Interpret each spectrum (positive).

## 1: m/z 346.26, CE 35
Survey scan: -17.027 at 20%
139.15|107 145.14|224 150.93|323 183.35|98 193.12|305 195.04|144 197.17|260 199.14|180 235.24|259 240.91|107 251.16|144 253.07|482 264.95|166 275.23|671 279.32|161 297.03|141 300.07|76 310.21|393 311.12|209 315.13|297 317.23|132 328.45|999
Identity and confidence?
Tentative composition C18H36NO5+. The call may need more than this one scan. Retention time: 5733 s.

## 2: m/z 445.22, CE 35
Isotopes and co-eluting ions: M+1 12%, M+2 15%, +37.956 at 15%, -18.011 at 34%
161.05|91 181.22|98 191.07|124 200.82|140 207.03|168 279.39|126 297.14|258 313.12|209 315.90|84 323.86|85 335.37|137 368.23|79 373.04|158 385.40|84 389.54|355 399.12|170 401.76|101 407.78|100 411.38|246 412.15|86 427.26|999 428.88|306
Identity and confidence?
Tentative composition C25H33O7+. The call may need more than this one scan. Retention time: 5737 s.

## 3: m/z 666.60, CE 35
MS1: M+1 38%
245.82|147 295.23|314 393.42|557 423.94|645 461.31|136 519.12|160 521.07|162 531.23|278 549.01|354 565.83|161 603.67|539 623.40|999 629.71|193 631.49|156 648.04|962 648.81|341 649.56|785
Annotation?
Tentative composition C41H80NO5+. The call may need more than this one scan. Retention time: 5806 s.

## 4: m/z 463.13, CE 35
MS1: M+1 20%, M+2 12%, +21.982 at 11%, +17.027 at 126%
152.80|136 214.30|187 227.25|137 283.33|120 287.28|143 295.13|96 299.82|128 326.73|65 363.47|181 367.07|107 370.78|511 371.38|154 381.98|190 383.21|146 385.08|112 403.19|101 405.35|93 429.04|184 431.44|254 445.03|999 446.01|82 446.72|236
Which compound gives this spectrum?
Tentative composition C23H22F3N2O3S+. The call may need more than this one scan. Retention time: 5895 s.

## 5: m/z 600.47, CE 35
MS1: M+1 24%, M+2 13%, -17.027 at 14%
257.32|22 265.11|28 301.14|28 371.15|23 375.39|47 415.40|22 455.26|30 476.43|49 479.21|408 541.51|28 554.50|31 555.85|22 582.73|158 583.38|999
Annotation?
Tentative composition C30H66NO10+. The call may need more than this one scan. Retention time: 5929 s.

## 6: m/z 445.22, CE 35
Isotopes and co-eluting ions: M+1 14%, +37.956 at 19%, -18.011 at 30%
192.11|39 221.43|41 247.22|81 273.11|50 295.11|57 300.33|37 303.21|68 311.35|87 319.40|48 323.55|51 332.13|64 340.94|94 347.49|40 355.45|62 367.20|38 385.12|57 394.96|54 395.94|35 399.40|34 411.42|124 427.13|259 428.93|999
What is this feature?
Tentative composition C25H33O7+. The call may need more than this one scan. Retention time: 5946 s.

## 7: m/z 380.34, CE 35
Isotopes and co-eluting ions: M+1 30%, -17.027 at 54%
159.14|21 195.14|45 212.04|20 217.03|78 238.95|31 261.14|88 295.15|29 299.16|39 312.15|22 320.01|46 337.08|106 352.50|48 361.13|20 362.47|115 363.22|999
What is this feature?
Tentative composition C20H46NO5+. This ion alone may not settle the call. Retention time: 6017 s.

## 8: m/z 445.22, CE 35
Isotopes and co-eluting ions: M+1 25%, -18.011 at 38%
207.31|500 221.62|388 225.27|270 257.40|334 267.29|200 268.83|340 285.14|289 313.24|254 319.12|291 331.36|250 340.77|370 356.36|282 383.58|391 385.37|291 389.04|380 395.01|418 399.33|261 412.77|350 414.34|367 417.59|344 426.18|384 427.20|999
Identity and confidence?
Tentative composition C25H33O7+. The call may need more than this one scan. Retention time: 6025 s.

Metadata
Instrument: LTQ-FT (Thermo Fisher Scientific)
Run details: a blank or control run
Dataset: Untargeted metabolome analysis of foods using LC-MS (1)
